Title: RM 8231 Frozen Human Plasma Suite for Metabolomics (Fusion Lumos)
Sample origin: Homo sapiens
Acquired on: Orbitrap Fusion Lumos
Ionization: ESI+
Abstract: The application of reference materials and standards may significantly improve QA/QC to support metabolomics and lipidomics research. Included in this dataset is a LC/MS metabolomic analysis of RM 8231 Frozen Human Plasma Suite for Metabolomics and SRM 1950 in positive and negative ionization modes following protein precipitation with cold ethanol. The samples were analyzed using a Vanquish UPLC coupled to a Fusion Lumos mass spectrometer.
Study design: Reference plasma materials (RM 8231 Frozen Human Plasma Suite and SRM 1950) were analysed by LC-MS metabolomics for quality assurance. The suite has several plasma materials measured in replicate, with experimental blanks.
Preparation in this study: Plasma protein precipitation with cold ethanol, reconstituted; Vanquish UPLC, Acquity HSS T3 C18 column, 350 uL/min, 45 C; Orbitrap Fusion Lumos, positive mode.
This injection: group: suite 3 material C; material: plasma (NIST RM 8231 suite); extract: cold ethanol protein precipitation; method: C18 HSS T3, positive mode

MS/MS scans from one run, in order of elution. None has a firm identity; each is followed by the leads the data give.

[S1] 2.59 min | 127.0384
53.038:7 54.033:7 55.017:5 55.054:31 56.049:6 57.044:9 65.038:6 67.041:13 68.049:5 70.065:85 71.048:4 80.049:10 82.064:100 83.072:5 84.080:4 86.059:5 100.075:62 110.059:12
Small ions: 65.038 C5H5+, 57.044 C2H5N2+, 55.054 C4H7+, 54.033 C3H4N+, 53.038 C4H5+. No confident formula. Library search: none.

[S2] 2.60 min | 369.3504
57.069:19[C4H9+] 67.054:17[C5H7+] 69.069:24[C5H9+] 73.046:50 81.069:35[C6H9+] 83.085:17[C6H11+] 91.056:100 95.085:42[C7H11+] 109.100:42[C8H13+] 133.100:18[C10H13+] 135.116:29[C10H15+] 136.119:19 147.116:52[C11H15+] 148.119:34 156.076:24 161.131:30[C12H17+] 162.135:25 285.008:64
The ion is C27H45+. Likely class: Steroids and steroid derivatives. A better scan would help confirm this.
Chance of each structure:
Cholestan-3-One, CC(C)CCCC(C)C1CCC2C3CCC4CC(=O)CCC4(C)C3CCC12C as [M+H-H2O]+ (0.16)
5-beta-cholestan-3-beta,6-beta-diol, CC(C)CCCC(C)C1CCC2C3CC(O)C4CC(O)CCC4(C)C3CCC12C as [M+H-2H2O]+ (0.06)
5beta-cholestane-3alpha,7alpha-diol, CC(C)CCCC(C)C1CCC2C3C(O)CC4CC(O)CCC4(C)C3CCC12C as [M+H-2H2O]+ (0.06)
5alpha-Hydroxycholesterol, CC(C)CCCC(C)C1CCC2C3CCC4(O)CC(O)CCC4(C)C3CCC12C as [M+H-2H2O]+ (0.05)
CC(C)CCCC(C)C1CCC2C3CCC4CC(O)CC(O)C4(C)C3CCC12C as [M+H-2H2O]+ (0.05)
other (0.62)

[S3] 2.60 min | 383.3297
57.069:13[C4H9+] 69.069:7[C5H9+] 71.085:6[C5H11+] 81.069:39[C6H9+] 83.085:6[C6H11+] 85.101:5[C6H13+] 95.085:14[C7H11+] 107.085:5[C8H11+] 109.100:7[C8H13+] 121.100:5[C9H13+] 135.116:7[C10H15+] 145.100:5[C11H13+] 157.100:5[C12H13+] 161.095:4[C11H13O+] 175.110:5[C12H15O+] 247.241:5[C18H31+ loss of C9H12O] 327.078:6 383.329:100[C27H43O+ (precursor)]
Tentatively 3,5-cholestadien-7-one, CC(C)CCCC(C)C1CCC2C3C(=O)C=C4C=CCCC4(C)C3CCC12C or a related isomer (C27H42O, [M+H]+). Likely class: Steroids and steroid derivatives.
Chance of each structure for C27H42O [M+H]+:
3,5-cholestadien-7-one, CC(C)CCCC(C)C1CCC2C3C(=O)C=C4C=CCCC4(C)C3CCC12C (0.41)
CC(C)CCCC(C)C1CCC2C3=CC=C4CC(=O)CCC4(C)C3CCC21C (0.20)
CC(C)CCCC(C)C1CCC2C3=CC(=O)C4CC=CCC4(C)C3CCC21C (0.06)
other (0.33)

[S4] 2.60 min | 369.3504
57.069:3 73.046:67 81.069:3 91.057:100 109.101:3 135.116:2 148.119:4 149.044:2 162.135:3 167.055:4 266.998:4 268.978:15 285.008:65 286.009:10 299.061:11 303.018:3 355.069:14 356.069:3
Likely siloxane background ion.

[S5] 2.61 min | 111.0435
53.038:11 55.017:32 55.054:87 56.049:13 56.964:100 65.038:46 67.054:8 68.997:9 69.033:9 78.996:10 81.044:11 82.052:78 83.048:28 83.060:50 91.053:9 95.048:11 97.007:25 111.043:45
C6H7O2+; most likely C6H6O2 as [M+H]+. No structure assigned.

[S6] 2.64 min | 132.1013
55.017:4[C3H3O+ loss of C3H11NO] 55.934:24 56.049:7[C3H6N+ loss of C3H8O2] 56.964:6 58.065:10[C3H8N+ loss of C3H6O2] 58.995:4 69.069:16[C5H9+ loss of CH5NO2] 72.044:15[C3H6NO+ loss of C3H8O] 86.005:18 86.059:10[C4H8NO+ loss of C2H6O] 86.096:100[C5H12N+ loss of CH2O2] 87.043:4[C4H7O2+ loss of C2H7N] 90.054:5[C3H8NO2+ loss of C3H6] 91.054:4 114.054:4 115.053:5 117.057:24 130.064:4
Tentatively Isoleucine, CCC(C)C(N)C(=O)O or a related isomer (C6H13NO2, [M+H]+). Likely class: Carboxylic acids and derivatives.
Chance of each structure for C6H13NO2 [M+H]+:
Isoleucine, CCC(C)C(N)C(=O)O (0.52)
Leucine, CC(C)CC(N)C(=O)O (0.05)
other (0.43)

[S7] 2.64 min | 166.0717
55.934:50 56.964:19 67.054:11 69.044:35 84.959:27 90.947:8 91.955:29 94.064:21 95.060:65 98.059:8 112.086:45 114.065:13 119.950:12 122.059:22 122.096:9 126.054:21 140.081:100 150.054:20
Best ion formula, uncertain: C6H8N5O+. A better scan would help confirm this. Some main peaks are unassigned, so the spectrum may be mixed.

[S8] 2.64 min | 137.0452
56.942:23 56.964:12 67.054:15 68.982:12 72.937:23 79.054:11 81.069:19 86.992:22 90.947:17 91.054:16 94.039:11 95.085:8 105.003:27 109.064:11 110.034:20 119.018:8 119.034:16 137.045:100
C5H5N4O+; most likely C5H4N4O as [M+H]+. No structure assigned. Some main peaks are unassigned, so the spectrum may be mixed.

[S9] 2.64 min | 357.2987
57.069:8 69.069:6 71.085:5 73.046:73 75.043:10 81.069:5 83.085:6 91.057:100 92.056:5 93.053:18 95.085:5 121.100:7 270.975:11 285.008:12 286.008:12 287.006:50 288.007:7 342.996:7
Best ion formula, uncertain: C21H41O4+. Some main peaks are unassigned, so the spectrum may be mixed.

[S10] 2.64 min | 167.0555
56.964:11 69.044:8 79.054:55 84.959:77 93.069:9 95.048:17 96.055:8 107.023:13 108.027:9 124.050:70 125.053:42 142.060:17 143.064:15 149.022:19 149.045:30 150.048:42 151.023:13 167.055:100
Neutral losses: H2O to 149.045, HNCO to 124.050. Small ions: 149.045 C6H5N4O+, 124.050 C5H6N3O+, 96.055 C4H6N3+, 95.048 C6H7O+, 93.069 C7H9+, 69.044 C3H5N2+. No confident formula. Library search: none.

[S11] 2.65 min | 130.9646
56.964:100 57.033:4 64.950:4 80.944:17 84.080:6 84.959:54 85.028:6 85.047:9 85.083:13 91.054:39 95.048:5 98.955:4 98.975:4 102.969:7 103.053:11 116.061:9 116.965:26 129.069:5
Neutral losses: CH2O2 to 84.959, C2H2O3 to 56.964. No confident formula. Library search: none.

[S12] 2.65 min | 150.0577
55.934:52 56.049:100[C3H6N+ loss of C2H6O2S] 61.010:77[C2H5S+ loss of C3H7NO2] 65.038:13[C5H5+ loss of H7NO2S] 66.041:21 82.039:10 87.026:11[C4H7S+ loss of CH5NO2] 91.955:13 94.039:12 102.054:10[C4H8NO2+ loss of CH4S] 104.052:23[C4H10NS+ loss of CH2O2] 109.050:43 119.035:14 122.031:18 133.031:14[C5H9O2S+ loss of NH3] 133.050:36 135.053:11 150.055:14
[M+H]+ of C5H11NO2S, probably Methionine, CSCCC(N)C(=O)O. Likely class: Carboxylic acids and derivatives.
Chance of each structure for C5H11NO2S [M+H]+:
Methionine, CSCCC(N)C(=O)O (0.76)
other (0.24)

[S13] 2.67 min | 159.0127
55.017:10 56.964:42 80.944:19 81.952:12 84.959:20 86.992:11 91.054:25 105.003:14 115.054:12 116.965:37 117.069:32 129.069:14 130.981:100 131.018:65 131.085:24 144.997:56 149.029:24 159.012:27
Neutral losses: CO to 131.018, C2H4 to 130.981, C3H6 to 116.965. No confident formula. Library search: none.

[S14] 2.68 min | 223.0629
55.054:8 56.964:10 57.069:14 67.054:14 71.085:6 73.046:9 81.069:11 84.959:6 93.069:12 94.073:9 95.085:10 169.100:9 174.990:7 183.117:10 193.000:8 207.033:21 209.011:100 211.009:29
Small ions: 95.085 C7H11+, 93.069 C7H9+, 81.069 C6H9+, 71.085 C5H11+, 67.054 C5H7+, 57.069 C4H9+, 55.054 C4H7+. No confident formula. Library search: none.

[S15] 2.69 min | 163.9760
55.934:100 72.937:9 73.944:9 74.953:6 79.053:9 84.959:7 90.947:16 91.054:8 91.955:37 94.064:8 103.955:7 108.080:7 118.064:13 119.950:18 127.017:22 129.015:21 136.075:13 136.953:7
Probably not a sample metabolite as such: iron adduct ion, FeC3H8O4+.

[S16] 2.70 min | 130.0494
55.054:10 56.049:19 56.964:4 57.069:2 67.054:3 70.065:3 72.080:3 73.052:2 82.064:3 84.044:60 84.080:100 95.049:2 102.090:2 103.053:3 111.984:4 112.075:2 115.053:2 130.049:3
C5H8NO3+; most likely C5H7NO3 as [M+H]+. No structure assigned.

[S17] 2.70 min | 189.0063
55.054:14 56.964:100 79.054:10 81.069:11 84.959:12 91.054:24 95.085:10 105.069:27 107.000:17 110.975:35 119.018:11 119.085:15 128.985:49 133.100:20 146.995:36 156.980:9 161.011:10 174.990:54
Probably not a sample metabolite as such: calcium adduct ion, CaC5H9O5+. A better scan would help confirm this.

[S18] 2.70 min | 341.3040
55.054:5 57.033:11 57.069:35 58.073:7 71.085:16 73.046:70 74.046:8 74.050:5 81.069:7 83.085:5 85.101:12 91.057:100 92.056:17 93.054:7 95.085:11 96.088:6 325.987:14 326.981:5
The ion is C21H41O3+. A better scan would help confirm this. Some main peaks are unassigned, so the spectrum may be mixed.

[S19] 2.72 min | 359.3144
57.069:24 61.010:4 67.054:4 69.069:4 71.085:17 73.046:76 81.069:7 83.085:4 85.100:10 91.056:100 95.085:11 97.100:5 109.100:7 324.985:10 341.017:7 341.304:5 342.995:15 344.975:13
The ion is C21H43O4+. Some main peaks are unassigned, so the spectrum may be mixed.

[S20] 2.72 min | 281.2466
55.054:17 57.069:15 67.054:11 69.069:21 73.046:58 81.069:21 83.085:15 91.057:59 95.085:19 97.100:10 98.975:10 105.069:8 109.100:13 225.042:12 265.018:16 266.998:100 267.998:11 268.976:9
The ion is C18H33O2+. Some main peaks are unassigned, so the spectrum may be mixed.

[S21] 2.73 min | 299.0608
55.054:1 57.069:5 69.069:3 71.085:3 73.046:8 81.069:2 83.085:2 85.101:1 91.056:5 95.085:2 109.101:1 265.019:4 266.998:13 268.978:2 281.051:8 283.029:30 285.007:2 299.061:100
Small ions: 95.085 C7H11+, 83.085 C6H11+, 81.069 C6H9+, 71.085 C5H11+, 69.069 C5H9+, 57.069 C4H9+, 55.054 C4H7+. No confident formula. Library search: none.

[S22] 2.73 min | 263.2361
55.054:21[C4H7+] 57.069:26[C4H9+] 67.054:66[C5H7+ loss of C13H24O] 69.069:31[C5H9+ loss of C13H22O] 79.054:20[C6H7+ loss of C12H24O] 81.069:100[C6H9+ loss of C12H22O] 91.054:22[C7H7+ loss of C11H24O] 93.069:31[C7H9+ loss of C11H22O] 95.085:90[C7H11+ loss of C11H20O] 105.069:22[C8H9+ loss of C10H22O] 107.085:22[C8H11+ loss of C10H20O] 109.100:51[C8H13+ loss of C10H18O] 119.085:25[C9H11+ loss of C9H20O] 121.100:20[C9H13+ loss of C9H18O] 123.116:20[C9H15+ loss of C9H16O] 133.100:22[C10H13+ loss of C8H18O] 245.226:27[C18H29+ loss of H2O] 263.236:41[C18H31O+ (precursor)]
The ion is C18H31O+. Likely class: Fatty Acyls.

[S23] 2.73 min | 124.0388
53.038:7[C4H5+ loss of C2HNO2] 54.042:4 55.029:4 68.049:18[C4H6N+ loss of C2O2] 69.044:5 78.033:11[C5H4N+ loss of CH2O2] 79.053:7 80.049:33[C5H6N+ loss of CO2] 81.052:53 82.064:5 87.993:6 94.028:5[C5H4NO+ loss of CH2O] 96.044:77[C5H6NO+ loss of CO] 96.080:8 97.047:15 106.003:8 112.039:100 124.038:95[C6H6NO2+ (precursor)]
C6H6NO2+; most likely C6H5NO2 as [M+H]+. No structure assigned.

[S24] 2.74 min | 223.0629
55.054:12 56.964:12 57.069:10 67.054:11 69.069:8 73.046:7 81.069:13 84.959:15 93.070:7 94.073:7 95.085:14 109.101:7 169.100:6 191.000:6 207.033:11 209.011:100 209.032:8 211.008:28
Small ions: 95.085 C7H11+, 93.070 C7H9+, 81.069 C6H9+, 69.069 C5H9+, 67.054 C5H7+, 57.069 C4H9+, 55.054 C4H7+. No confident formula. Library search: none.

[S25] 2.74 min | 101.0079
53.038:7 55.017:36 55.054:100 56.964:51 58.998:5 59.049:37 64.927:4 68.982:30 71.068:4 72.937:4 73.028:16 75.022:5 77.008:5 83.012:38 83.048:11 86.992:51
Neutral losses: CH4O to 68.982. No confident formula. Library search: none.
